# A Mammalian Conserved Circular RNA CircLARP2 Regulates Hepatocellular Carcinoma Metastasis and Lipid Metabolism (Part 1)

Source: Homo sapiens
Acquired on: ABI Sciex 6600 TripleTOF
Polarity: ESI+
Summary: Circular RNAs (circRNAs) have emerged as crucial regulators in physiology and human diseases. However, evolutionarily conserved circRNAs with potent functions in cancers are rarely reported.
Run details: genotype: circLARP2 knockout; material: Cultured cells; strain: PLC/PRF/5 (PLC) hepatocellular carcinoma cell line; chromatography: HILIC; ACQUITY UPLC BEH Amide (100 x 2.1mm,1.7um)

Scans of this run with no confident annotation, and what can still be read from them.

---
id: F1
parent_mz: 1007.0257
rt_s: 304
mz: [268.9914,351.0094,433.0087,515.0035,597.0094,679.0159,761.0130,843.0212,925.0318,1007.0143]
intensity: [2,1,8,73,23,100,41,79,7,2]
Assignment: Probably not a sample metabolite as such: salt cluster ion, C24H36O24Na13+.

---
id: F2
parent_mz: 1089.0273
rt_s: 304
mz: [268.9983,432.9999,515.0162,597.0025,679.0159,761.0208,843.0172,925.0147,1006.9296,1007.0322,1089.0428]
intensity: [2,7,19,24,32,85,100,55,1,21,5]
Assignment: Probably not a sample metabolite as such: salt cluster ion, C26H39O26Na14+.

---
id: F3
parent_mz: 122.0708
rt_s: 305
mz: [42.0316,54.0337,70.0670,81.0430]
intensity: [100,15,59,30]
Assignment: Ion formula C6H8N3+; adduct and structure open. Some main peaks are unassigned, so the spectrum may be mixed.

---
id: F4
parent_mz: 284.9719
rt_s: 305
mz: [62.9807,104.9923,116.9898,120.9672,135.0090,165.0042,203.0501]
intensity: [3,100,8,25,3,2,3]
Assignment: Probably not a sample metabolite as such: salt cluster ion, C4H9O8PNa3+. A better scan would help confirm this.

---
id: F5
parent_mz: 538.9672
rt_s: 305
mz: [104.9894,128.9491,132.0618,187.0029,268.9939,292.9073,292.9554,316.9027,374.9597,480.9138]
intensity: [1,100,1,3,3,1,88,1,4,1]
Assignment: Likely inorganic or metal-containing ion.

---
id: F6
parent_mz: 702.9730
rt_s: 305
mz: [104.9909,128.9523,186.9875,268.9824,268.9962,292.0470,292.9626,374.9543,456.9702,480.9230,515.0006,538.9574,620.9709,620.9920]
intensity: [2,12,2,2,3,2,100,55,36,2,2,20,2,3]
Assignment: Probably not a sample metabolite as such: salt cluster ion, C12H20N2O19Na9+.

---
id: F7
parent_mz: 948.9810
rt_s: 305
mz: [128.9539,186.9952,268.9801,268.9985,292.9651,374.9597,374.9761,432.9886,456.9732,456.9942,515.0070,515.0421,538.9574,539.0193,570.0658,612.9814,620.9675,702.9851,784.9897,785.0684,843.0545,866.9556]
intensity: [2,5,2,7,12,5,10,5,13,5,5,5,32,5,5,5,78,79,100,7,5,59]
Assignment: Probably not a sample metabolite as such: salt cluster ion, C20H33O24Na11K+. A better scan would help confirm this.

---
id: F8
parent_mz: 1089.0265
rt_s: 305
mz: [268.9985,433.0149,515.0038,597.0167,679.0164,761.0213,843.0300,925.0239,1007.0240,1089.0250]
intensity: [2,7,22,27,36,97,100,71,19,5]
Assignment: Probably not a sample metabolite as such: salt cluster ion, C26H39O26Na14+.

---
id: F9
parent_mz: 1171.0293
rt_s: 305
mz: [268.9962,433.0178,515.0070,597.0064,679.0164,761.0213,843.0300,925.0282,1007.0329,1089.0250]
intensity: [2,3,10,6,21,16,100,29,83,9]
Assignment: Probably not a sample metabolite as such: salt cluster ion, C28H42O28Na15+.

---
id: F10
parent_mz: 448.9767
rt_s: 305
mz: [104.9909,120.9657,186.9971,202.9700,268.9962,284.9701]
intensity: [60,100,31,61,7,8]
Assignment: Likely inorganic or metal-containing ion.

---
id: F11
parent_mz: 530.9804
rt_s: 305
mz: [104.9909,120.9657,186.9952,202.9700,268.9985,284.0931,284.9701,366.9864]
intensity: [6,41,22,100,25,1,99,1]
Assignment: Likely inorganic or metal-containing ion.

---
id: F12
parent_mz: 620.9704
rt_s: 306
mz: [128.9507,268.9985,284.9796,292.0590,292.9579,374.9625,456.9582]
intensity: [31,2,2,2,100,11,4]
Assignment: Likely inorganic or metal-containing ion.

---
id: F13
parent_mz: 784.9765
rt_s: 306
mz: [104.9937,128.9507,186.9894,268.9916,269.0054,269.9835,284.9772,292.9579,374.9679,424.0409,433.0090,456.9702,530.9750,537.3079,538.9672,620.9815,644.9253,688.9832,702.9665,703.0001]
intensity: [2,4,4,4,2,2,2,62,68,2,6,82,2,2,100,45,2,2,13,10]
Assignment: Probably not a sample metabolite as such: salt cluster ion, C16H27O20Na9K+.

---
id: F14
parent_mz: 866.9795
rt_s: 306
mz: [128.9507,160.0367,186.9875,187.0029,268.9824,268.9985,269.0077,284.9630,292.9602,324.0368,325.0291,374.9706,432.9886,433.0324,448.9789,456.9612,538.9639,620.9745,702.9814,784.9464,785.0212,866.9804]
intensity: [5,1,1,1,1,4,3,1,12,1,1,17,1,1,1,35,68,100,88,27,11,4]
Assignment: Probably not a sample metabolite as such: salt cluster ion, C18H28O20F3Na9K+.

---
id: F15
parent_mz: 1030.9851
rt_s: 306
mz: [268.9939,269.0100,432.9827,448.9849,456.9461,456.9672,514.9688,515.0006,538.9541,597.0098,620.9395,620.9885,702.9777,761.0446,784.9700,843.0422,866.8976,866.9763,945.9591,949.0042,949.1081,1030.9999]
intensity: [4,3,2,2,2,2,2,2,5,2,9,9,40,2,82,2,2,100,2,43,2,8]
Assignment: Probably not a sample metabolite as such: salt cluster ion, C22H36O26Na12K+. A better scan would help confirm this.

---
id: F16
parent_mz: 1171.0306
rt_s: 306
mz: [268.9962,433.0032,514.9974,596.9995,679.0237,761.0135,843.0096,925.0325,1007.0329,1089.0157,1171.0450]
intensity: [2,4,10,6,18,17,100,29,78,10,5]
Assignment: Probably not a sample metabolite as such: salt cluster ion, C28H42O28Na15+.

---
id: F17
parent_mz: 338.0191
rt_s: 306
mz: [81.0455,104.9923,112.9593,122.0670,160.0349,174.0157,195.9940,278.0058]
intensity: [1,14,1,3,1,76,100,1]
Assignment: Formula candidates: C9H13N3O7PS+ (score 0.10, explains 100%).

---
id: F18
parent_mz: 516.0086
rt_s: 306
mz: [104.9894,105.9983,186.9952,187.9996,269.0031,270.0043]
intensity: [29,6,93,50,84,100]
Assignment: Formula candidates: C18H16NO13P2+ (score 0.09, explains 100%).

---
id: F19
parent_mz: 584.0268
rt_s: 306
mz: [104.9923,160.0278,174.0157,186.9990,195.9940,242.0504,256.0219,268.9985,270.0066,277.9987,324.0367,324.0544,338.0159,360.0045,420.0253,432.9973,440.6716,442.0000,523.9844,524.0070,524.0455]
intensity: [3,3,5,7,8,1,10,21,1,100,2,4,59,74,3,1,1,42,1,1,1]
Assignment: Formula candidates: C18H19NO19P+ (score 0.10, explains 96%).

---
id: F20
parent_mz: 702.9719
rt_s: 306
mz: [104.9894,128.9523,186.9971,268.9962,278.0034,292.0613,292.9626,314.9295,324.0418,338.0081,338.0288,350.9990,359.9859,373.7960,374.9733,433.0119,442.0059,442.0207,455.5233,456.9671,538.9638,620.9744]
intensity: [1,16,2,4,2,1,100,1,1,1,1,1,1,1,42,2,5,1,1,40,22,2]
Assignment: Probably not a sample metabolite as such: salt cluster ion, C12H20N2O19Na9+. A better scan would help confirm this.

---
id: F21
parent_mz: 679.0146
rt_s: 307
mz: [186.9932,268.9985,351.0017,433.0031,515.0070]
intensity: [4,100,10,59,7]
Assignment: Probably not a sample metabolite as such: salt cluster ion, C16H24O16Na9+.

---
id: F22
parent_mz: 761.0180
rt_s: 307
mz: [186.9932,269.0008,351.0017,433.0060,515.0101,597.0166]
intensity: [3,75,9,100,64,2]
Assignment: Probably not a sample metabolite as such: salt cluster ion, C18H27O18Na10+.
